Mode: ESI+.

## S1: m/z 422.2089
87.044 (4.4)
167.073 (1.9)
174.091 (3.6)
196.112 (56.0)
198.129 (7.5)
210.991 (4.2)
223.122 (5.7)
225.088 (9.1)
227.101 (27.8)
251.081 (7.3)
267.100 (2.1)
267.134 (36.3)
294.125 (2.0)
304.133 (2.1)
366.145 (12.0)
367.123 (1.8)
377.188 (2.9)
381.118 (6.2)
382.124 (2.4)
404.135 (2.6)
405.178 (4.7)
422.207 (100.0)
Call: C24H28N3O4+; most likely C24H27N3O4 as [M+H]+. No structure assigned. A better scan would help confirm this. Confidence 0.73. Eluted at 346 s.
Assigned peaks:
- 422.207 precursor
- 405.178 C24H25N2O4+ (NH3 lost)
- 366.145 C20H20N3O4+ (C4H8 lost)
- 267.134 C13H19N2O4+
- 251.081 C15H11N2O2+
- 227.101 C10H15N2O4+
- 225.088 C13H11N3O+•
- 223.122 C15H15N2+
- 196.112 C14H14N+
- 174.091 C11H12NO+
- 87.044 C4H7O2+

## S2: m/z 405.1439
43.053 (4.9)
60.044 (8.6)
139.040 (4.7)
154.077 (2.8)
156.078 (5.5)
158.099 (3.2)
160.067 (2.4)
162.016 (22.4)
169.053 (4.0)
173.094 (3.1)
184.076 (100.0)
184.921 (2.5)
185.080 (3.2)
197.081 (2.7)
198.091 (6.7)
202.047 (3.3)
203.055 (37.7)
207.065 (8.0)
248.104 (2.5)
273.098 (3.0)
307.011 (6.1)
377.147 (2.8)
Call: Tentative formulas, best first: C21H22N2NaO5+, score 0.44. By mass alone: 60.044 C2H6NO+. Eluted at 348 s.

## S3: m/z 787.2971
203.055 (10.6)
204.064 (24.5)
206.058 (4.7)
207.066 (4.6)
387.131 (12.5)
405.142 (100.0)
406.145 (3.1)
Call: Best ion formula, uncertain: C42H44N4NaO10+. Another ion of the same compound would help confirm this. Confidence 0.74. Eluted at 350 s.
Assigned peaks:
- 207.066 C12H7N4+

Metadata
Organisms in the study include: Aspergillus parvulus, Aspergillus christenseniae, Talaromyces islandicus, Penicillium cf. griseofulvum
Acquired on: 6545 Q-TOF LC/MS
Study design: Screening of filamentous fungi for production of quinones (toluquinone, terreic acid, anthraquinones) on several agar and liquid media. Extracts of colonies, agar or supernatant were analysed by UHPLC-DAD-QTOF MS to see which strains and media yield the quinones.
Data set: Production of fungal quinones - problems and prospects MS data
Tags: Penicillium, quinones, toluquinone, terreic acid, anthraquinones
